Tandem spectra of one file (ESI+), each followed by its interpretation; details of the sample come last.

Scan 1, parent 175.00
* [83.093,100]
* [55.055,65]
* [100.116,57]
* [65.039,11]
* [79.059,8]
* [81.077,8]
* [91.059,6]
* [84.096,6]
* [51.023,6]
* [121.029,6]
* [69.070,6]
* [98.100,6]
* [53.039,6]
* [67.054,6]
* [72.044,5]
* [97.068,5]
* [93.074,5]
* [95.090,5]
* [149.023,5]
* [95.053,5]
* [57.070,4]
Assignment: Reads as inorganic or metal-containing ion. A better scan would help confirm this. Eluted at 3.9 min.

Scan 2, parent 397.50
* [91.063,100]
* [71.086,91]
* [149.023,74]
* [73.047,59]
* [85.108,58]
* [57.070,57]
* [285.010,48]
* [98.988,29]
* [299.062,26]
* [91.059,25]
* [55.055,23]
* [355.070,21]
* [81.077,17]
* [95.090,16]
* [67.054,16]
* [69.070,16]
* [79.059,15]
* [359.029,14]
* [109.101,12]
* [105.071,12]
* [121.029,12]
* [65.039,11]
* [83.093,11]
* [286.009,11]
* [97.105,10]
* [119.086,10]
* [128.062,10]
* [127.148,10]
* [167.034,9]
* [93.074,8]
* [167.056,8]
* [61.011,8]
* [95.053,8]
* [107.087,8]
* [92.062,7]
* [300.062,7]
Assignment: Reads as inorganic or metal-containing ion. A better scan would help confirm this. Eluted at 3.9 min.

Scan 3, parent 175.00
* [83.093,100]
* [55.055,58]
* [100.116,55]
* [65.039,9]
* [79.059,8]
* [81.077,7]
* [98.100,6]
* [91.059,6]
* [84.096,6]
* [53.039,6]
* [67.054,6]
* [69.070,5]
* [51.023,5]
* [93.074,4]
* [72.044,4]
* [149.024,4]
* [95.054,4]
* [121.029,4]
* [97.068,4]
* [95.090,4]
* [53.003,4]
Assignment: Reads as inorganic or metal-containing ion. A better scan would help confirm this. Eluted at 3.9 min.

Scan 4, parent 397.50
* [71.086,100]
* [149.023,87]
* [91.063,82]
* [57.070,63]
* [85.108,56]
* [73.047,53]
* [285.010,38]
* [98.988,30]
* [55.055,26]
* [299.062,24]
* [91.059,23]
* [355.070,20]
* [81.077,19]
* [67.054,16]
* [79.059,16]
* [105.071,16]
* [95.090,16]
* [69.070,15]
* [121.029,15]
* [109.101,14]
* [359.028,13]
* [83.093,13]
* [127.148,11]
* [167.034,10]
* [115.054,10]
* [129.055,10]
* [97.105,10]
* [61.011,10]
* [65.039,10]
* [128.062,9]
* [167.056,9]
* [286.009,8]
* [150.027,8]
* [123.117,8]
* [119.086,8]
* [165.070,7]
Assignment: Reads as inorganic or metal-containing ion. A better scan would help confirm this. Eluted at 3.9 min.

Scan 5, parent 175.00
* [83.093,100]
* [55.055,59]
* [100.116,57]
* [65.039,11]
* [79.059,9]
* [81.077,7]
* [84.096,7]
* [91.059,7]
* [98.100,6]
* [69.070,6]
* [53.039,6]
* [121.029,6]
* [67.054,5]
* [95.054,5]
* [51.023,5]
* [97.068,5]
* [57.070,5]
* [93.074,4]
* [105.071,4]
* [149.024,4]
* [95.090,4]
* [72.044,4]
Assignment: Reads as inorganic or metal-containing ion. A better scan would help confirm this. Eluted at 3.9 min.

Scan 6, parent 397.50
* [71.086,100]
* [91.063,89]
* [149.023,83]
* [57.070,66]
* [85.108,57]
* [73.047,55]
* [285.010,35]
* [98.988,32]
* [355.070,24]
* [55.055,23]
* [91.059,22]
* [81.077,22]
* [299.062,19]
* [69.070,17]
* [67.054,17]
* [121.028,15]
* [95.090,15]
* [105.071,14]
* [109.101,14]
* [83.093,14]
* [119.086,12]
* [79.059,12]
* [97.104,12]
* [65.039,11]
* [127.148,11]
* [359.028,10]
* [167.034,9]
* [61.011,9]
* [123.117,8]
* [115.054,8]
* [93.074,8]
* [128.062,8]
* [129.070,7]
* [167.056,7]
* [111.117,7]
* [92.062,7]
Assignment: Reads as inorganic or metal-containing ion. A better scan would help confirm this. Eluted at 3.9 min.

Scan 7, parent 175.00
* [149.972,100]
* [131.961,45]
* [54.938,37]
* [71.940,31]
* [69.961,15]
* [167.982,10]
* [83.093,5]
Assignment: Reads as inorganic or metal-containing ion. Eluted at 3.9 min.

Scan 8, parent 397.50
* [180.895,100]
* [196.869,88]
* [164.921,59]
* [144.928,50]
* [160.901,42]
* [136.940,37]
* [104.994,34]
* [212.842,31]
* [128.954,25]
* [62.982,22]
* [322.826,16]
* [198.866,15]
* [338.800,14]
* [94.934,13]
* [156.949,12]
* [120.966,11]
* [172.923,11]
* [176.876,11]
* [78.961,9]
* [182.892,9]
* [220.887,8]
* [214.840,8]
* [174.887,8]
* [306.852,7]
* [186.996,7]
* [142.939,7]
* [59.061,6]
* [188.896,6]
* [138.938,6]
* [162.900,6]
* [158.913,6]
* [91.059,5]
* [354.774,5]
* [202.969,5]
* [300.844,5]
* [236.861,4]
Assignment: Reads as inorganic or metal-containing ion. Eluted at 3.9 min.

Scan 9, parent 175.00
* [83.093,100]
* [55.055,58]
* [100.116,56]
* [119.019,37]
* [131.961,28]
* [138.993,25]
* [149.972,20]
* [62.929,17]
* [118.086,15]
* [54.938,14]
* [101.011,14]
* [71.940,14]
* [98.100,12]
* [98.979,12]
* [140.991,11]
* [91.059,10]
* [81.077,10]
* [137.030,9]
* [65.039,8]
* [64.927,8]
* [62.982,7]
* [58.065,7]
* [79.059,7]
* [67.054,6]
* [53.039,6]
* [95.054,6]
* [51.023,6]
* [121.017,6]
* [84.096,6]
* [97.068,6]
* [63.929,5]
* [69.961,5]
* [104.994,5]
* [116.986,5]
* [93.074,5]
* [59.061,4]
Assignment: Reads as inorganic or metal-containing ion. A better scan would help confirm this. Eluted at 4.0 min.

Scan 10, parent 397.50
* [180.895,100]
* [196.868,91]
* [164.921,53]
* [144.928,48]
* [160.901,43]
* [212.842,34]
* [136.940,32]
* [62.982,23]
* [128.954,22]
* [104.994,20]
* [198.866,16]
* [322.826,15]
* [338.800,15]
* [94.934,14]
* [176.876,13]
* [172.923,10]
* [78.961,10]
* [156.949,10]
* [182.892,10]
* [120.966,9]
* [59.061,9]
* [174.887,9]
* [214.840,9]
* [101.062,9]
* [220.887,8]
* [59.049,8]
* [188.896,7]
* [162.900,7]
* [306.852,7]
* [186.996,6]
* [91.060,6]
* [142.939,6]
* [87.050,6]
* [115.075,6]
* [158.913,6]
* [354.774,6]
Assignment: Reads as inorganic or metal-containing ion. Eluted at 4.0 min.

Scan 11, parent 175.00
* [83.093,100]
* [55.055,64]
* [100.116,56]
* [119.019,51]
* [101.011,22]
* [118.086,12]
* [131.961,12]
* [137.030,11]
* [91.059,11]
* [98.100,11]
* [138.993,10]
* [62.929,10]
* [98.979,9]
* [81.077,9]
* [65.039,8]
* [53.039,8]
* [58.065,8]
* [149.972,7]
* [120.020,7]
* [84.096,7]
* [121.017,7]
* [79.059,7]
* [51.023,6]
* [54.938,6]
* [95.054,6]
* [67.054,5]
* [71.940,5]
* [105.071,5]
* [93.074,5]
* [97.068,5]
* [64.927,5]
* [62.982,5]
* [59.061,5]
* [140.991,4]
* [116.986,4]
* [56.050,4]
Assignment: Reads as inorganic or metal-containing ion. A better scan would help confirm this. Eluted at 4.0 min.

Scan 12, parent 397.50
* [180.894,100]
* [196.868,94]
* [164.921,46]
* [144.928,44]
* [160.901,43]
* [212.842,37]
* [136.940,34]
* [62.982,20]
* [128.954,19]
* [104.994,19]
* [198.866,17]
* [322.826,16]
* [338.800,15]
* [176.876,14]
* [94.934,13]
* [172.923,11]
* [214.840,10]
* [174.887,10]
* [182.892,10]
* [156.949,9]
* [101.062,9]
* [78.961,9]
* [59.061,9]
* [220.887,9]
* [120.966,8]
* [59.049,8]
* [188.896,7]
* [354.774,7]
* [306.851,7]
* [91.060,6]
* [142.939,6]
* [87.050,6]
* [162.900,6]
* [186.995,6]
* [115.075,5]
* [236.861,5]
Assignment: Reads as inorganic or metal-containing ion. Eluted at 4.0 min.

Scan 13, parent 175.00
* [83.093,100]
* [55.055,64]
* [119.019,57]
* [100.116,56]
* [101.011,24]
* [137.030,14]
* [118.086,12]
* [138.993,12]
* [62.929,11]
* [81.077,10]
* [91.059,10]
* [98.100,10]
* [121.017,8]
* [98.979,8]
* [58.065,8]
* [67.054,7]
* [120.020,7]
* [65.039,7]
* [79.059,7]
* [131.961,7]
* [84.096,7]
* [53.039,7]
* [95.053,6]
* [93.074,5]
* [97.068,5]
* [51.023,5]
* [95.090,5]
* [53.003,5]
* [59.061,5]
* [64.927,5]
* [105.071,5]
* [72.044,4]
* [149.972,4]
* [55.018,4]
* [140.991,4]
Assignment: Reads as inorganic or metal-containing ion. A better scan would help confirm this. Eluted at 4.0 min.

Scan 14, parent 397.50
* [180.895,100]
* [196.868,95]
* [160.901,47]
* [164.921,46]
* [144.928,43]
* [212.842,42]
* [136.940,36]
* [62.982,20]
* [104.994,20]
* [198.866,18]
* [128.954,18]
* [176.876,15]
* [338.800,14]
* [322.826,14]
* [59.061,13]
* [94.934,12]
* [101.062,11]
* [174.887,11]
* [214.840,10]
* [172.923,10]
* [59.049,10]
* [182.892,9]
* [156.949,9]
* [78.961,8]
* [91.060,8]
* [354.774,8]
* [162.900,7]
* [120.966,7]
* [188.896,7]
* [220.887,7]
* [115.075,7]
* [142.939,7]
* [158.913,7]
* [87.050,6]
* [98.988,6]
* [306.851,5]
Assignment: Reads as inorganic or metal-containing ion. Eluted at 4.0 min.

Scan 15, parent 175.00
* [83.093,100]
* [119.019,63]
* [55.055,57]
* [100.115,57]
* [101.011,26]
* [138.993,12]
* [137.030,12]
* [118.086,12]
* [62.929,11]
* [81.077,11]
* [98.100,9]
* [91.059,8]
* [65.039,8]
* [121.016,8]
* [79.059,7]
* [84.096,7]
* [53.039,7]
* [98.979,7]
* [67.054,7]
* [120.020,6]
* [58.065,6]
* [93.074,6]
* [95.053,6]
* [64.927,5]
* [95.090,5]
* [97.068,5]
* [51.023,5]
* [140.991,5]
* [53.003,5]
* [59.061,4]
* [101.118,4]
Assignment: Reads as inorganic or metal-containing ion. A better scan would help confirm this. Eluted at 4.0 min.

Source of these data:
Study organism: Air samples (PM2.5)
MS platform: Q Exactive HF-X
Extract: water (water-soluble organic compounds)
Material: PM2.5 air particulate
Data set: MCOH LC-Orbitrap HRMS ESI+ WSOC Dataset
Tags: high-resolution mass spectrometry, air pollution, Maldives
